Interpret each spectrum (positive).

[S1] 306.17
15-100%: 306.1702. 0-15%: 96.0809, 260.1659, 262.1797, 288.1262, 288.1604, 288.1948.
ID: Low-mass fragments fit 96.0809 C6H10N+. RT = 0.7 min

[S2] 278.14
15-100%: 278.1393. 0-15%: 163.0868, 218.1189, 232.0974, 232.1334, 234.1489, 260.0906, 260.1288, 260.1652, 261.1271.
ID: Not annotated. RT = 0.7 min

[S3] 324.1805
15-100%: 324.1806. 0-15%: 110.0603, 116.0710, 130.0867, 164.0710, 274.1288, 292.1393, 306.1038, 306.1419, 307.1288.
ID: Low-mass fragments fit 130.0867 C6H12NO2+, 116.0710 C5H10NO2+, 110.0603 C6H8NO+. RT = 0.7 min

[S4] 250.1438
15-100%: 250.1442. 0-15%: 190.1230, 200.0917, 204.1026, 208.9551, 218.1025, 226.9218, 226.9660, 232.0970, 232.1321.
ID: Unknown. RT = 0.7 min

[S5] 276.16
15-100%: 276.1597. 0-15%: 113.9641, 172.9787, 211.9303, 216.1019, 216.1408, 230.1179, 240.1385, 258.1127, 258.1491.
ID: No annotation. RT = 0.7 min

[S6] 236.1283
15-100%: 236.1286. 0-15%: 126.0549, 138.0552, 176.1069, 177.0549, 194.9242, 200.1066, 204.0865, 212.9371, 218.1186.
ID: Low-mass fragments fit 138.0552 C7H8NO2+, 126.0549 C6H8NO2+. RT = 0.7 min

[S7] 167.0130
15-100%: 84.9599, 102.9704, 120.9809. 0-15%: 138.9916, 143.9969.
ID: Reads as inorganic or metal-containing ion. RT = 0.7 min

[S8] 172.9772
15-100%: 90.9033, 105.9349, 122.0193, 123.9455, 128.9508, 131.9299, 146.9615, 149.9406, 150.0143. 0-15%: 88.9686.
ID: Reads as inorganic or metal-containing ion. RT = 0.8 min

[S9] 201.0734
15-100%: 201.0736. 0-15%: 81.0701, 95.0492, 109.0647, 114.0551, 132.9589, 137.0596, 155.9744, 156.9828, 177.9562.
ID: No confident match or formula. RT = 0.9 min

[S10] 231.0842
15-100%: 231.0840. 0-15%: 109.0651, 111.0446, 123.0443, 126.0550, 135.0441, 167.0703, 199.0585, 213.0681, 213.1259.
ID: Low-mass fragments fit 126.0550 C6H8NO2+. RT = 0.9 min

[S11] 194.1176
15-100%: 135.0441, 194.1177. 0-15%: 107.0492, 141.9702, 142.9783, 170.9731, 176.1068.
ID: Low-mass fragments fit 107.0492 C7H7O+. RT = 1.0 min

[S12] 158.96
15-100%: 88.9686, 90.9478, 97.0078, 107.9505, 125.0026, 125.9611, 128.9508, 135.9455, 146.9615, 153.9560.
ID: Reads as inorganic or metal-containing ion. RT = 1.2 min

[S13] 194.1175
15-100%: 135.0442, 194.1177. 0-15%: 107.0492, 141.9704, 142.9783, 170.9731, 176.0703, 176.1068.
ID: Low-mass fragments fit 107.0492 C7H7O+. RT = 1.4 min

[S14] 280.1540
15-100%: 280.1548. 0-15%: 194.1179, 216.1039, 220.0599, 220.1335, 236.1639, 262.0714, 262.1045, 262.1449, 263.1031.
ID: No confident match or formula. RT = 1.5 min

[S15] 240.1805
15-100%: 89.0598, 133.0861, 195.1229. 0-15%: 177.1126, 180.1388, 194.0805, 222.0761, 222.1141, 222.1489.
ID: Not annotated. RT = 1.7 min

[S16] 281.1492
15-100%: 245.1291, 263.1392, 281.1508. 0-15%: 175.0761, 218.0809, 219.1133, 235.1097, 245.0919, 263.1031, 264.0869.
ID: No annotation. RT = 1.7 min

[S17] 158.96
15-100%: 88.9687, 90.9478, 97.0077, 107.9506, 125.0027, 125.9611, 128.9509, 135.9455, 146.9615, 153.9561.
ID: Reads as inorganic or metal-containing ion. RT = 1.8 min

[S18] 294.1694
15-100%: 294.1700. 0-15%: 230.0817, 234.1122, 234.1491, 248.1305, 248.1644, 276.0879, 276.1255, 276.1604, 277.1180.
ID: Unknown. RT = 1.9 min

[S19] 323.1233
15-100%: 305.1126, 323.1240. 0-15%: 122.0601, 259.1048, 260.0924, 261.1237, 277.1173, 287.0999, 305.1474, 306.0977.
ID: Low-mass fragments fit 122.0601 C7H8NO+. RT = 1.9 min

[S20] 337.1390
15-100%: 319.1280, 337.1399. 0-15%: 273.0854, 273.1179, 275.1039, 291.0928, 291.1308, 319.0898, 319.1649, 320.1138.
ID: No confident match or formula. RT = 1.9 min

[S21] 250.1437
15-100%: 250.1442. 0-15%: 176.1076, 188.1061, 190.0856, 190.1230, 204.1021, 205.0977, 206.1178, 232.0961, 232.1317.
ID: Not annotated. RT = 2.0 min

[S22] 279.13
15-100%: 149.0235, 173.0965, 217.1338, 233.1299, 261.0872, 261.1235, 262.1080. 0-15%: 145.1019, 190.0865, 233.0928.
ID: No annotation. RT = 2.0 min

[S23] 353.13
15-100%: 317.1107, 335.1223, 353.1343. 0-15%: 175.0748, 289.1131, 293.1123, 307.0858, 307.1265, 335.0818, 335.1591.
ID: Reads as calcium adduct ion (CaC16H26N2O2Cl+). This scan alone may not settle the call. RT = 2.0 min

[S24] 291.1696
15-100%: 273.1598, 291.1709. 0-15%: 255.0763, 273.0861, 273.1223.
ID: Unknown. RT = 2.0 min

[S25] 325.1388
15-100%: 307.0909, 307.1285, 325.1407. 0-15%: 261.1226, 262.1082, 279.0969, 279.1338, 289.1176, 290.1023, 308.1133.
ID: Unassigned. RT = 2.0 min

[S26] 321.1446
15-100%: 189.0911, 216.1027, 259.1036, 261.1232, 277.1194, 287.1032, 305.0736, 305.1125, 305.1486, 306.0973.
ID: Not annotated. RT = 2.0 min

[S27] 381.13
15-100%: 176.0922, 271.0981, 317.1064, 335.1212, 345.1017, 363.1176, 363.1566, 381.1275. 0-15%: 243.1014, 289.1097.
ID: Not annotated. RT = 2.1 min

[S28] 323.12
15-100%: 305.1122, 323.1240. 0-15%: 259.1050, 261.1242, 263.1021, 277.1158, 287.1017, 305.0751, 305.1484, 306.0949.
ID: Unassigned. RT = 2.1 min

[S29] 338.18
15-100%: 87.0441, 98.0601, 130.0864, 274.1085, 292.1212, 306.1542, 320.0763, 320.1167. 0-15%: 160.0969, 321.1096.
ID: Low-mass fragments fit 160.0969 C7H14NO3+, 130.0864 C6H12NO2+, 98.0601 C5H8NO+, 87.0441 C4H7O2+. RT = 2.1 min

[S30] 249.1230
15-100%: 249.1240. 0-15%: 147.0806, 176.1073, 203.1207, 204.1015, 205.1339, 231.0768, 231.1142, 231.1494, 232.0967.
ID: No annotation. RT = 2.1 min

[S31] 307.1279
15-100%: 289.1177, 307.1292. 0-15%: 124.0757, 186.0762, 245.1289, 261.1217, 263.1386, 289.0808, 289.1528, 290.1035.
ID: Low-mass fragments fit 124.0757 C7H10NO+. RT = 2.1 min

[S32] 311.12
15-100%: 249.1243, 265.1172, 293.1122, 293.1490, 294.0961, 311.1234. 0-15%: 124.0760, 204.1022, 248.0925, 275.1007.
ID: Low-mass fragments fit 124.0760 C7H10NO+. RT = 2.1 min

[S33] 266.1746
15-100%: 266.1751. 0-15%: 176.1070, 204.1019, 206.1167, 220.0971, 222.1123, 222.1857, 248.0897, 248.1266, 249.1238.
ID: Unassigned. RT = 2.1 min

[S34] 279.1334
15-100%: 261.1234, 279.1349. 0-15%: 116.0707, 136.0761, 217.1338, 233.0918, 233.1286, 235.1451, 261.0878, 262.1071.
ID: Low-mass fragments fit 136.0761 C8H10NO+, 116.0707 C5H10NO2+. Possible markers: 136.0761 (tyrosine immonium). RT = 2.2 min

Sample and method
Source given for the study: environmental samples
MS platform: Q Exactive
Latitude and longitude as deposited: 34.85 N, 121.43 W
Material: seawater dissolved organic matter
Method: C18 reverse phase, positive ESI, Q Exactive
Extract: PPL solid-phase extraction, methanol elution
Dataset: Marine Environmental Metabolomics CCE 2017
